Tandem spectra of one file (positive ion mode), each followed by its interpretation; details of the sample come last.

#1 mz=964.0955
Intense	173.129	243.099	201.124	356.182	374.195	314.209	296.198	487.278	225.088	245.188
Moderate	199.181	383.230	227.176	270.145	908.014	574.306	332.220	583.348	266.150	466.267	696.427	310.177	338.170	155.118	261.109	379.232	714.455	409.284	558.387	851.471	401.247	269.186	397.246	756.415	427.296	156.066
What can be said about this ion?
By mass alone: 173.129 C8H17N2O2+, 155.118 C8H15N2O+. It comes off at 9.8 min.

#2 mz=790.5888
Intense	117.091 [C6H13O2+]	175.133 [C9H19O3+]	233.175 [C12H25O4+]
Moderate	115.076 [C6H11O2+]	291.217 [C15H31O5+]	790.585 [precursor]	97.065 [C6H9O+]	101.096 [C6H13O+]	99.081 [C6H11O+]
Faint	349.258 [C18H37O6+]	87.044	407.300	251.185	159.139	309.228	157.123	773.558	173.118
Annotation?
[M+NH4]+ of C39H80O14; best candidate, uncertain: CC(O)COC(C)COC(C)COC(C)COC(C)COC(C)COC(C)COC(C)COC(C)COC(C)COC(C)COC(C)COC(C)CO. It comes off at 9.9 min.
Possible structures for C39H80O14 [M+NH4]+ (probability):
CC(O)COC(C)COC(C)COC(C)COC(C)COC(C)COC(C)COC(C)COC(C)COC(C)COC(C)COC(C)COC(C)CO: 0.55
not listed: 0.45

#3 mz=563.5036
Intense	563.503 [precursor]	95.085 [C7H11+]	81.069 [C6H9+]	83.085 [C6H11+]	109.101 [C8H13+]	89.059	97.101 [C7H13+]
Moderate	135.116 [C10H15+]	121.101 [C9H13+]	251.237 [C17H31O+]	123.116 [C9H15+]	133.085	87.044 [C4H7O2+]	85.101 [C6H13+]	103.039 [C4H7O3+]	149.132 [C11H17+]	73.028 [C3H5O2+]	93.069 [C7H9+]	137.132 [C10H17+]	107.085 [C8H11+]	233.226 [C17H29+]	101.059 [C5H9O2+]	79.054 [C6H7+]	111.116 [C8H15+]	239.237 [C16H31O+]	163.148 [C12H19+]	177.112	151.148 [C11H19+]	83.049 [C5H7O+]
Faint	117.091 [C6H13O2+]	80.054	85.064 [C5H9O+]	176.128	139.111	103.075	73.064
Which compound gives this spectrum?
Tentative composition C36H67O4+. It comes off at 9.9 min.

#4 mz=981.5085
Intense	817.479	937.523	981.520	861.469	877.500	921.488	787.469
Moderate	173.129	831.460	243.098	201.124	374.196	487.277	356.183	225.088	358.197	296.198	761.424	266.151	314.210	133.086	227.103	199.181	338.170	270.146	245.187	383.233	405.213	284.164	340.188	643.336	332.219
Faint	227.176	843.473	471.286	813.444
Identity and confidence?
Mass differences fit C2H4O2 to 921.488. By mass alone: 173.129 C8H17N2O2+. It comes off at 10.0 min.

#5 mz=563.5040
Intense	89.060	563.504 [precursor]	133.086	95.085 [C7H11+]	81.070 [C6H9+]	73.028 [C3H5O2+]	177.112	87.044 [C4H7O2+]	109.101 [C8H13+]	83.085 [C6H11+]
Moderate	102.068	97.101 [C7H13+]	199.126	221.139	80.054	135.117 [C10H15+]	117.091 [C6H13O2+]	155.099	121.101 [C9H13+]	123.117 [C9H15+]	251.237 [C17H31O+]	93.070 [C7H9+]	124.081	85.101 [C6H13+]	149.133 [C11H17+]	233.227 [C17H29+]	107.085 [C8H11+]	137.133 [C10H17+]	79.054 [C6H7+]	239.237 [C16H31O+]	131.070 [C6H11O3+]	73.065 [C4H9O+]
Faint	151.148 [C11H19+]	146.094	233.175 [C12H25O4+]	111.117 [C8H15+]
Annotation?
Tentative composition C36H67O4+. It comes off at 10.1 min.

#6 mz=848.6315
Intense	117.091 [C6H13O2+]	175.133 [C9H19O3+]	233.175 [C12H25O4+]	115.076 [C6H11O2+]
Moderate	105.070 [C8H9+]	848.623 [precursor]	291.217 [C15H31O5+]	147.080 [C10H11O+]	225.128 [C16H17O+]	89.060 [C4H9O2+]	133.086	97.065 [C6H9O+]	99.081 [C6H11O+]	349.258 [C18H37O6+]	101.096 [C6H13O+]
Faint	149.096	157.123	121.065	177.113	251.186	159.138	425.313	407.301	233.202	309.226	173.117	249.128	367.271	131.086
Annotation?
Tentative composition C42H90NO15+. It comes off at 10.1 min.
Possible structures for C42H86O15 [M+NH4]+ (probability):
CC(O)COC(C)COC(C)COC(C)COC(C)COC(C)COC(C)COC(C)COC(C)COC(C)COC(C)COC(C)COC(C)COC(C)CO: 0.18
OCCCOCCCOCCCOCCCOCCCOCCCOCCCOCCCOCCCOCCCOCCCOCCCOCCCOCCCO: 0.03
not listed: 0.79

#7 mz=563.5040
Intense	563.503 [precursor]	95.085 [C7H11+]	81.069 [C6H9+]	89.059	83.085 [C6H11+]	109.101 [C8H13+]
Moderate	97.101 [C7H13+]	133.086	121.101 [C9H13+]	73.028 [C3H5O2+]	135.116 [C10H15+]	123.116 [C9H15+]	251.237 [C17H31O+]	85.101 [C6H13+]	93.070 [C7H9+]	149.132 [C11H17+]	87.044 [C4H7O2+]	177.112	107.085 [C8H11+]	233.226 [C17H29+]	137.132 [C10H17+]	151.148 [C11H19+]	79.054 [C6H7+]	124.080	102.067	80.054	111.117 [C8H15+]	239.236 [C16H31O+]	163.148 [C12H19+]
Faint	85.064 [C5H9O+]	117.090 [C6H13O2+]	97.064 [C6H9O+]	103.075 [C5H11O2+]	155.098	101.096	139.111
Annotation?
Tentative composition C36H67O4+. It comes off at 10.3 min.

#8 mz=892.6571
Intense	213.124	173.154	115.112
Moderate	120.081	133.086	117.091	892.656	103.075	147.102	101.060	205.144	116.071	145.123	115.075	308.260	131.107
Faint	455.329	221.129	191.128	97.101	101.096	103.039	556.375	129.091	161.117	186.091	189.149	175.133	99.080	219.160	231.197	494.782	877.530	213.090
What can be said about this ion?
By mass alone: 173.154 C10H21O2+, 147.102 C7H15O3+, 145.123 C8H17O2+, 131.107 C7H15O2+, 120.081 C8H10N+, 117.091 C6H13O2+, 116.071 C5H10NO2+, 115.112 C7H15O+, 115.075 C6H11O2+, 103.075 C5H11O2+, 101.060 C5H9O2+. It comes off at 10.5 min.

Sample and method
Source: Burkholderia
Mass spectrometer: Orbitrap ID-X
Study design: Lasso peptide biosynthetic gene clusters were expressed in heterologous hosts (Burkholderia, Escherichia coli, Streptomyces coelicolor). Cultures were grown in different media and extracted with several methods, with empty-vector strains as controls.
Method: Orbitrap ID-X LC-MS/MS
Extract: XAD resin
Dataset: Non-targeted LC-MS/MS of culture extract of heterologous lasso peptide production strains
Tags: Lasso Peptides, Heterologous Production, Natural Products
